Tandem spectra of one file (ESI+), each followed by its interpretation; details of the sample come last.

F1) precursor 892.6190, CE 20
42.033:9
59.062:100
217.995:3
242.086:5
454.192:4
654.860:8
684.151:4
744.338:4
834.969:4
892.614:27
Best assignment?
Small ions: 59.062 C2H7N2+, 42.033 C2H4N+. RT 7.4 min.

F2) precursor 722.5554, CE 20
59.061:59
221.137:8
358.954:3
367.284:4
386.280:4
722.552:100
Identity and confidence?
The ion is C40H77NNaO8+. Another ion of the same compound would help confirm this. RT 7.4 min.

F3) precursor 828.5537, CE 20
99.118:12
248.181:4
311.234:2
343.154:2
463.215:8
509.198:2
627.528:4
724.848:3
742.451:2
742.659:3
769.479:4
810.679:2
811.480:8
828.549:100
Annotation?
Ion formula probably C46H80NNaO8P+. This scan alone may not settle the call. RT 7.5 min.

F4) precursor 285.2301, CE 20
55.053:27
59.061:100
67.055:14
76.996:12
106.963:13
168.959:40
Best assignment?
Small ions: 67.055 C5H7+, 59.061 C2H7N2+, 55.053 C4H7+. RT 7.7 min.

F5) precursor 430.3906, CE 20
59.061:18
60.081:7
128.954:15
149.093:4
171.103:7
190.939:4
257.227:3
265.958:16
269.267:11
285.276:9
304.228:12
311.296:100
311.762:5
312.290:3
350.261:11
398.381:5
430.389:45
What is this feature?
Small ions: 60.081 C3H10N+, 59.061 C2H7N2+. Tentative formulas, best first: C25H52NO4+ (score 0.23, explains 38%). RT 7.7 min.

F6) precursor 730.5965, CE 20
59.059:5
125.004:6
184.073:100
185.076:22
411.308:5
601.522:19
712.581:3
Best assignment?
Probably SM 36:2;O2, C41H81N2O6P, as [M+H]+. The selected precursor is its M+1 isotope peak. (p = 0.81). RT 7.8 min.

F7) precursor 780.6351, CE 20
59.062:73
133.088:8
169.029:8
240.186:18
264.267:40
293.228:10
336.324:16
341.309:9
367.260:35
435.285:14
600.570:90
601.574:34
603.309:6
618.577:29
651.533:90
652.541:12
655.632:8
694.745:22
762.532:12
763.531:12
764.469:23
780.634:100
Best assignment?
A weak lead: HexCer 40:2;O3, C46H87NO9, [M+H-H2O]+. (p = 0.57) The spectrum may be mixed. RT 7.9 min.
Peak assignments: 264.267 C18H34N+; 293.228 C22H29+; 336.324 C22H42NO+; 367.260 C25H35O2+; 600.570 C40H74NO2+ (loss of C6H12O6); 618.577 C40H76NO3+ (loss of C6H10O5); 651.533 C43H71O4+ (loss of C3H15NO4); 655.632 C45H83O2+ (loss of CH3NO6); 780.634 C46H86NO8+ precursor

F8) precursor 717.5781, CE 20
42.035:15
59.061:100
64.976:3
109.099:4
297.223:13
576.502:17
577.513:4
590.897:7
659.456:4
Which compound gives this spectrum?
Small ions: 59.061 C2H7N2+, 42.035 C2H4N+. RT 7.9 min.

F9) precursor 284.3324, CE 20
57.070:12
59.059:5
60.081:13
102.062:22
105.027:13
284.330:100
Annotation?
Small ions: 60.081 C3H10N+, 59.059 C2H7N2+, 57.070 C4H9+. RT 8.1 min.

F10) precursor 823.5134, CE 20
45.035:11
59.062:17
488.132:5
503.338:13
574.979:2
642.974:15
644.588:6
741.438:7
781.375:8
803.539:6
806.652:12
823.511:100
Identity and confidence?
Small ions: 59.062 C2H7N2+, 45.035 C2H5O+. RT 8.1 min.

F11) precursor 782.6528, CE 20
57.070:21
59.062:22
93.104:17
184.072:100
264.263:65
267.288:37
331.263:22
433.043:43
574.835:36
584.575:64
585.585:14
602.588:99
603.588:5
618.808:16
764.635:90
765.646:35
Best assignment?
Neutral losses: H2O to 764.635, C6H12O6 to 602.588. Small ions: 59.062 C2H7N2+, 57.070 C4H9+. RT 8.2 min.

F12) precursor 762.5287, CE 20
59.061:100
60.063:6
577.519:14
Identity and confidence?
Ion formula probably C40H77NO10P+. Much of the strong signal is not assigned to this ion. The spectrum may be mixed. RT 8.4 min.

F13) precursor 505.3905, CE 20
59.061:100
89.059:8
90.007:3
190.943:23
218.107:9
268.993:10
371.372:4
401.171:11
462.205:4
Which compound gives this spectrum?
Small ions: 89.059 C4H9O2+, 59.061 C2H7N2+. RT 9.0 min.

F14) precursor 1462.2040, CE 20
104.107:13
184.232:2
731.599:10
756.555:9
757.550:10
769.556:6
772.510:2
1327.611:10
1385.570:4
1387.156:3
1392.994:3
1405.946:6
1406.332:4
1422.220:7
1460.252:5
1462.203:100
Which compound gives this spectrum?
Ion formula probably C82H167N4O12P2+. Another ion of the same compound would help confirm this. RT 9.1 min.

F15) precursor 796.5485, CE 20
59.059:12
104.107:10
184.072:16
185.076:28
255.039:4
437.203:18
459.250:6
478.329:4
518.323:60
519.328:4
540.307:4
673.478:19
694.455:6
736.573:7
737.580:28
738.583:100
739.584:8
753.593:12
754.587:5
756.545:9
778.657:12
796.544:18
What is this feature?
Small ions: 104.107 C5H14NO+, 59.059 C2H7N2+. The spectrum may be mixed. RT 9.2 min.

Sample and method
Species named by the depositors: Mesocricetus auratus
Instrument: Agilent 6545 QTOF
This injection: material: Brain; chromatography: Reversed phase; Agilent InfinityLab Poroshell 120 EC-C18 (100 x 3mm,2.7um)
Dataset: Advanced Lipidomics Using UHPLC-ESI-QTOF-MS/MS Reveals Novel Lipids in Hibernating Syrian Hamsters
